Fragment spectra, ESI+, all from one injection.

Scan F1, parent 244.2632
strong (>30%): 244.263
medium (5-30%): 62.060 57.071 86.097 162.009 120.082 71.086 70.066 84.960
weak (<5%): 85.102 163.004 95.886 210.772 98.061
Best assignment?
Likely formula C15H33NO ([M+H]+, ion C15H34NO+). Confidence 0.72. Retention 4.6 min.
Peak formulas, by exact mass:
  57.071 = C4H9+
  62.060 = C2H8NO+
  70.066 = C4H8N+
  71.086 = C5H11+
  85.102 = C6H13+
  86.097 = C5H12N+
  244.263 = precursor
Candidates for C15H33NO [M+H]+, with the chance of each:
  2-(tridecan-2-ylamino)ethanol, CCCCCCCCCCCC(C)NCCO (12%)
  something else (88%)

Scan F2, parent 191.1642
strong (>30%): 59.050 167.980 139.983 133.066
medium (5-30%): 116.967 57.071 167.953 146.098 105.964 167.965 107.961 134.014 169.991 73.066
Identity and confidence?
Likely formula C10H22O3 ([M+H]+, ion C10H23O3+). Much of the strong signal is not assigned to this ion. Retention 3.5 min.

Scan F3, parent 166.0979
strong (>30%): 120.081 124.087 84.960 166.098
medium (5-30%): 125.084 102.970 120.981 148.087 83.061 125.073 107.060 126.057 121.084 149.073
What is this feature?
Likely formula C8H11N3O ([M+H]+, ion C8H12N3O+). Retention 5.1 min.

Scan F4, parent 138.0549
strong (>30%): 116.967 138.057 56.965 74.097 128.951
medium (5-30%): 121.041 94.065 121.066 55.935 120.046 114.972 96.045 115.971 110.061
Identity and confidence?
Ion formula C7H8NO2+; adduct and structure open. Possibly formed in the source. Much of the strong signal is not assigned to this ion. Retention 2.5 min.

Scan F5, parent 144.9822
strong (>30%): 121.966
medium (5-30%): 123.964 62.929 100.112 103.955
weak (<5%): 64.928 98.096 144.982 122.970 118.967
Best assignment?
Likely inorganic or metal-containing ion. Confidence 0.80. Retention 5.7 min.

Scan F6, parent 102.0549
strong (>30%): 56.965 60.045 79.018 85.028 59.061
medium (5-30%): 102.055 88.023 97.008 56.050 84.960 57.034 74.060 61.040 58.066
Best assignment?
Ion formula C4H8NO2+; adduct and structure open. Much of the strong signal is not assigned to this ion. Retention 1.6 min.

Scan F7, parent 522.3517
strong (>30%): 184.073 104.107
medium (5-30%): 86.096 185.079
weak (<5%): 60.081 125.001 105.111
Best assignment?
Ion formula C26H53NO7P+; adduct and structure open. Class: Glycerophospholipids. This scan alone may not settle the call. Confidence 0.94. Retention 5.3 min.
Peak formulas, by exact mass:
  60.081 = C3H10N+
  86.096 = C5H12N+
  104.107 = C5H14NO+
  184.073 = C5H15NO4P+

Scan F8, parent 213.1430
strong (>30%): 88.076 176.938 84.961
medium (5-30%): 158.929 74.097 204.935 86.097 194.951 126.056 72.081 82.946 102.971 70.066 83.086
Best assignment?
By mass alone: 86.097 C5H12N+, 83.086 C6H11+, 74.097 C4H12N+, 72.081 C4H10N+, 70.066 C4H8N+. No confident formula. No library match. Retention 3.5 min.

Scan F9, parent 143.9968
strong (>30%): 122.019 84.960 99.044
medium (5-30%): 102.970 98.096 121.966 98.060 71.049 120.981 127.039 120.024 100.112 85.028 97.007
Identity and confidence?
Likely inorganic or metal-containing ion. This scan alone may not settle the call. Confidence 0.78. Retention 1.0 min.

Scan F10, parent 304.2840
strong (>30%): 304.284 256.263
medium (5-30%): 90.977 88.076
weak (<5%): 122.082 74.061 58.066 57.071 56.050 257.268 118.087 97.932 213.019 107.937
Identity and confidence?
[M+H]+ of C17H37NO3; a weak lead is N,N-bis(2-hydroxyethyl)tridecan-1-amine oxide, CCCCCCCCCCCCC[N+]([O-])(CCO)CCO or something close to it. Class: Organonitrogen compounds. Confidence 0.52. Retention 4.7 min.
Peak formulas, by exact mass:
  56.050 = C3H6N+
  57.071 = C4H9+
  58.066 = C3H8N+
  74.061 = C3H8NO+
  88.076 = C4H10NO+
  118.087 = C5H12NO2+
  122.082 = C4H12NO3+
  256.263 = C16H34NO+
  304.284 = precursor
Candidates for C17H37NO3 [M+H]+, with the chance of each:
  N,N-bis(2-hydroxyethyl)tridecan-1-amine oxide, CCCCCCCCCCCCC[N+]([O-])(CCO)CCO (52%)
  something else (48%)

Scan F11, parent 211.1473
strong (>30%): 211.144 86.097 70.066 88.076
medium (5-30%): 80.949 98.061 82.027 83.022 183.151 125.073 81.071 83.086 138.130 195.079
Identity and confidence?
[M+H]+ of C11H18N2O2; a weak lead is Cyclo(proline-leucine), CC(C)CC1NC(=O)C2CCCN2C1=O or something close to it. Class: Carboxylic acids and derivatives. Confidence 0.62. Retention 3.8 min.
Peak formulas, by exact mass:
  70.066 = C4H8N+
  81.071 = C6H9+
  82.027 = C4H4NO+
  83.022 = C3H3N2O+
  83.086 = C6H11+
  86.097 = C5H12N+
  88.076 = C4H10NO+
  98.061 = C5H8NO+
  125.073 = C6H9N2O+
  138.130 = C9H16N+
  183.151 = C10H19N2O+
  211.144 = precursor
Candidates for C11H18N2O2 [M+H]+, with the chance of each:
  Cyclo(proline-leucine), CC(C)CC1NC(=O)C2CCCN2C1=O (62%)
  something else (38%)

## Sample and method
MS platform: Q-Exactive
This injection: run type: blank
Project: Mouse Fecal Metabolites
